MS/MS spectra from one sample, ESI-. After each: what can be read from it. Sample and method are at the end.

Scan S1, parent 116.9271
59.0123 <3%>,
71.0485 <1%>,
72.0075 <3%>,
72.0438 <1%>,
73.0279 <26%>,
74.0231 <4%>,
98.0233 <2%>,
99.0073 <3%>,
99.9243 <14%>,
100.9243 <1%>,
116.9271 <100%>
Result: No confident match or formula. Eluted at 8.7 min. CE 30.

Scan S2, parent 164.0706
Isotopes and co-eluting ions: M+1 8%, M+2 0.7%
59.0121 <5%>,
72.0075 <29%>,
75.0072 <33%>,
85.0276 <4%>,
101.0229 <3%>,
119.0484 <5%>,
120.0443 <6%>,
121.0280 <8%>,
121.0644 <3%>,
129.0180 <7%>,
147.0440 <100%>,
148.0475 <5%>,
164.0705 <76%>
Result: Likely Phenylalanine, NC(Cc1ccccc1)C(=O)O or a close isomer (C9H11NO2, [M-H]-). Class: Carboxylic acids and derivatives. Eluted at 8.7 min. CE 30.
Annotated peaks: 59.0121: C2H3O2-; 72.0075: C2H2NO2- (C7H8 lost); 85.0276: C4H5O2- (C5H5N lost); 119.0484: C8H7O- (CH3NO lost); 120.0443: C7H6NO- (C2H4O lost); 121.0280: C7H5O2- (C2H5N lost); 147.0440: C9H7O2- (NH3 lost); 164.0705: C9H10NO2- precursor
Possible structures for C9H11NO2 [M-H]- (probability): Phenylalanine, NC(Cc1ccccc1)C(=O)O 0.48; other 0.52

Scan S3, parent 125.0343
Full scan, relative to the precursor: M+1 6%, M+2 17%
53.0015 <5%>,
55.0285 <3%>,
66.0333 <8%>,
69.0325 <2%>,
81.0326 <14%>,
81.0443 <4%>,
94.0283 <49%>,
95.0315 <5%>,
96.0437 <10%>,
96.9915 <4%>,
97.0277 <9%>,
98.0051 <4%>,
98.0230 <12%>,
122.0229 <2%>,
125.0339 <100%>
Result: Ion C5H5N2O2-, likely [M-H]- of C5H6N2O2; structure open. Eluted at 8.8 min. CE 30.

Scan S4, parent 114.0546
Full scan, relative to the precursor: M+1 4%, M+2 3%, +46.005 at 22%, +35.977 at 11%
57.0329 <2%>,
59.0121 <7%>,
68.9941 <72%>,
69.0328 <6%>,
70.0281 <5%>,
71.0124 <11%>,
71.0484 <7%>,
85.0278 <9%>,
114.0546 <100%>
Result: Ion C5H8NO2-, likely [M-H]- of C5H9NO2; structure open. Eluted at 8.8 min. CE 30.

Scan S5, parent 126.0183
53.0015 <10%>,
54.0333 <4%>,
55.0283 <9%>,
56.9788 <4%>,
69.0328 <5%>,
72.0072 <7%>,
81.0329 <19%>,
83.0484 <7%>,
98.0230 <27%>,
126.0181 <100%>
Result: Ion C5H4NO3-, likely [M-H]- of C5H5NO3; structure open. The spectrum may be mixed. Eluted at 8.8 min. CE 30.
Annotated peaks: 53.0015: C3HO- (C2H3NO2 lost); 54.0333: C3H4N- (C2O3 lost); 72.0072: C2H2NO2- (C3H2O lost); 98.0230: C4H4NO2- (CO lost); 126.0181: C5H4NO3- precursor

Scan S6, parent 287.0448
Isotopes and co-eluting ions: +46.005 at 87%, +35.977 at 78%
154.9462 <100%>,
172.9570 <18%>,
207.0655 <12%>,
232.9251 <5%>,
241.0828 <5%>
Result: Likely inorganic or metal-containing ion. Eluted at 8.8 min. CE 30.

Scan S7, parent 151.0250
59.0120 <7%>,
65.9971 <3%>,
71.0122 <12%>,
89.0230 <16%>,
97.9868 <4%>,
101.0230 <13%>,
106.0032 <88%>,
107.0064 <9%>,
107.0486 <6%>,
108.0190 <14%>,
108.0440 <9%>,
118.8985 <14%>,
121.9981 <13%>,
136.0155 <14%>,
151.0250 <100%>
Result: Neutral losses: CH3NO to 106.0032. Candidate ion formulas, none certain: C5H3N4O2- 0.94. Assuming C5H3N4O2-: peaks explained: 121.9981 C4N3O2-, 108.0190 C4H2N3O-, 106.0032 C4N3O-. The spectrum may be mixed. Eluted at 8.8 min. CE 30.

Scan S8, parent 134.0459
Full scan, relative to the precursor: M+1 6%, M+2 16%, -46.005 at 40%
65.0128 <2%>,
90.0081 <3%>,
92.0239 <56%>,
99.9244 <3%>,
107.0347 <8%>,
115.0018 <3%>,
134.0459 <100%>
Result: Best ion formula, uncertain: C5H4N5-. This spectrum alone may not be enough to confirm it. Eluted at 8.8 min. CE 30.
Annotated peaks: 65.0128: C3HN2- (C2H3N3 lost); 90.0081: C4N3- (CH4N2 lost); 92.0239: C4H2N3- (CH2N2 lost); 107.0347: C4H3N4- (HCN lost); 134.0459: C5H4N5- precursor

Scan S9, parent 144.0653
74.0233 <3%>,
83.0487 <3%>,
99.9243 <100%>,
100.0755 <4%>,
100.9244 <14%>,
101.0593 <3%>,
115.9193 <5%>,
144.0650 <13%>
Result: The ion is C6H10NO3-. Much of the strong signal is not assigned to this ion. The spectrum may be mixed. Eluted at 8.8 min. CE 30.

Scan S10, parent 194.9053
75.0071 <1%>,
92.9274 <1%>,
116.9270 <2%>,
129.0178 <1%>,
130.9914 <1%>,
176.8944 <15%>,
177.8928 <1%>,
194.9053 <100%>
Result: Likely inorganic or metal-containing ion. Eluted at 8.8 min. CE 30.

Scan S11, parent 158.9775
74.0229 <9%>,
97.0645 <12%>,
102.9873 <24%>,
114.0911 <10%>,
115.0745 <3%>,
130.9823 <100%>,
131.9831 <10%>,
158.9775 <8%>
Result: Neutral losses: CO to 130.9823. The spectrum may be mixed. Eluted at 8.8 min. CE 30.

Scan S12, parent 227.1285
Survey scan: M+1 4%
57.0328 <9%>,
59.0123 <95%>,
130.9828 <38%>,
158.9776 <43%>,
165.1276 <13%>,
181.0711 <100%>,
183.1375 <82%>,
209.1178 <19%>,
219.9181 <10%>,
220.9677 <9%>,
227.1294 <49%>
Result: Ion C12H19O4-, likely [M-H]- of C12H20O4; structure open. Eluted at 8.8 min. CE 30.
Annotated peaks: 57.0328: C3H5O-; 59.0123: C2H3O2-; 165.1276: C11H17O- (CH2O3 lost); 183.1375: C11H19O2- (CO2 lost); 209.1178: C12H17O3- (H2O lost); 227.1294: C12H19O4- precursor

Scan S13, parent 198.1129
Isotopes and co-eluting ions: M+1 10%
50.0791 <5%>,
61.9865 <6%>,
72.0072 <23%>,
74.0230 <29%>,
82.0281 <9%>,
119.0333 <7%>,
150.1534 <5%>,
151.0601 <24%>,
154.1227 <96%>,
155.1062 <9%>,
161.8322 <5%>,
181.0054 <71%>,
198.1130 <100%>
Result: Best ion formula, uncertain: C10H16NO3-. Eluted at 8.8 min. CE 30.
Annotated peaks: 72.0072: C2H2NO2-; 74.0230: C2H4NO2-; 82.0281: C4H4NO-; 154.1227: C9H16NO- (CO2 lost); 155.1062: C9H15O2- (HNCO lost); 198.1130: C10H16NO3- precursor
Possible structures for C10H17NO3 [M-H]- (probability): CCCCCCC(=C=O)NCC(=O)O (in silico) 0.10; other 0.90

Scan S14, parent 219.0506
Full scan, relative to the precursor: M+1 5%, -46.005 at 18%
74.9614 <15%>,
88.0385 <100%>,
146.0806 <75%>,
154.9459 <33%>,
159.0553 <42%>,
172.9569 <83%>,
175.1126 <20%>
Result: Small ions: 88.0385 C3H6NO2-. Eluted at 8.8 min. CE 30.

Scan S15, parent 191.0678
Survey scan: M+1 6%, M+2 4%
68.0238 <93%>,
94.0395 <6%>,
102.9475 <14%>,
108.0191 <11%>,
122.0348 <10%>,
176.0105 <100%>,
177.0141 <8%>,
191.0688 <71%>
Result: Best ion formula, uncertain: C7H7N6O-. Eluted at 8.8 min. CE 30.
Annotated peaks: 94.0395: C4H4N3- (C3H3N3O lost); 108.0191: C4H2N3O- (C3H5N3 lost); 122.0348: C5H4N3O- (C2H3N3 lost); 191.0688: C7H7N6O- precursor

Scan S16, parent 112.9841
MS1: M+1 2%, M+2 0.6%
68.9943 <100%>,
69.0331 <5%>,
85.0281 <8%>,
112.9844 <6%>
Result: Likely Trifluoroacetic acid, O=C(O)C(F)(F)F (C2HF3O2, [M-H]-). Eluted at 8.8 min. CE 30.
Annotated peaks: 68.9943: CF3- (CO2 lost); 112.9844: C2F3O2- precursor
Possible structures for C2HF3O2 [M-H]- (probability): Trifluoroacetic acid, O=C(O)C(F)(F)F 0.82; other 0.18

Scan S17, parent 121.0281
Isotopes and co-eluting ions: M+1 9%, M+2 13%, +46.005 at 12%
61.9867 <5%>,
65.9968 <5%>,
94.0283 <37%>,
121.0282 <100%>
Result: Best ion formula, uncertain: C7H5O2-. Eluted at 8.9 min. CE 30.

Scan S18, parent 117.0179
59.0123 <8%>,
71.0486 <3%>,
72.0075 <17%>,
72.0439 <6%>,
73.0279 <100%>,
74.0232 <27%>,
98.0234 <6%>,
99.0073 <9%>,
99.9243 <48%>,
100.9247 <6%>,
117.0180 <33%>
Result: Neutral losses: CO2 to 73.0279. Small ions: 73.0279 C3H5O2-, 72.0075 C2H2NO2-, 59.0123 C2H3O2-. The spectrum may be mixed. Eluted at 8.9 min. CE 30.

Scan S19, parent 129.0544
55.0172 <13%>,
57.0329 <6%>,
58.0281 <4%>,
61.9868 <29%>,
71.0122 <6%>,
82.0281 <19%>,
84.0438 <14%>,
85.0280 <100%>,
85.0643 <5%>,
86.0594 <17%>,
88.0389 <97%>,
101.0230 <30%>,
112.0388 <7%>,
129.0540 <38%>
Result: Small ions: 88.0389 C3H6NO2-, 71.0122 C3H3O2-, 57.0329 C3H5O-, 55.0172 C3H3O-. The spectrum may be mixed. Eluted at 8.9 min. CE 30.

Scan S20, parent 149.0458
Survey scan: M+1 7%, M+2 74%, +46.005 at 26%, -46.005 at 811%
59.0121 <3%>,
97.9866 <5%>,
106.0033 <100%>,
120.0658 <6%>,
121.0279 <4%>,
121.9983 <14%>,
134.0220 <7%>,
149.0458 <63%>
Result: Best ion formula, uncertain: C6H5N4O-. Eluted at 8.9 min. CE 30.
Annotated peaks: 106.0033: C4N3O- (C2H5N lost); 149.0458: C6H5N4O- precursor

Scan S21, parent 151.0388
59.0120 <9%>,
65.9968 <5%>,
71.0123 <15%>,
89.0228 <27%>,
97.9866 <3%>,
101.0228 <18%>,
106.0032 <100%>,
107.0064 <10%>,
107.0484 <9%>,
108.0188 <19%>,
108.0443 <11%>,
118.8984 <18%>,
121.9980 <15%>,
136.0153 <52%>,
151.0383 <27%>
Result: Small ions: 71.0123 C3H3O2-, 59.0120 C2H3O2-. The spectrum may be mixed. Eluted at 8.9 min. CE 30.

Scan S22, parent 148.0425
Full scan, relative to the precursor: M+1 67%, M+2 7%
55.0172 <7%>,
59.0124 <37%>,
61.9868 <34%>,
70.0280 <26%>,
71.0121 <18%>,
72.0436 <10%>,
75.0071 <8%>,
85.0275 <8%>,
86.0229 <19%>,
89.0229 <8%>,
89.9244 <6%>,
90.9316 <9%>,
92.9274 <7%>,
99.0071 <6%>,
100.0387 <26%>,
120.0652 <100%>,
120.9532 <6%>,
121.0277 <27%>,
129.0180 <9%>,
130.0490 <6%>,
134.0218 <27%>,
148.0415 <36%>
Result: Neutral losses: CH4S to 100.0387. Small ions: 86.0229 C3H4NO2-, 72.0436 C3H6NO-, 71.0121 C3H3O2-, 70.0280 C3H4NO-, 59.0124 C2H3O2-, 55.0172 C3H3O-. Eluted at 8.9 min. CE 30.

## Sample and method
Source: Mus musculus
Mass spectrometer: Thermo Q Exactive Orbitrap
Material: kidney
Treatment: sham surgery
Strain: C57BL/6
Time: day 21 after surgery
Method: negative mode
Project: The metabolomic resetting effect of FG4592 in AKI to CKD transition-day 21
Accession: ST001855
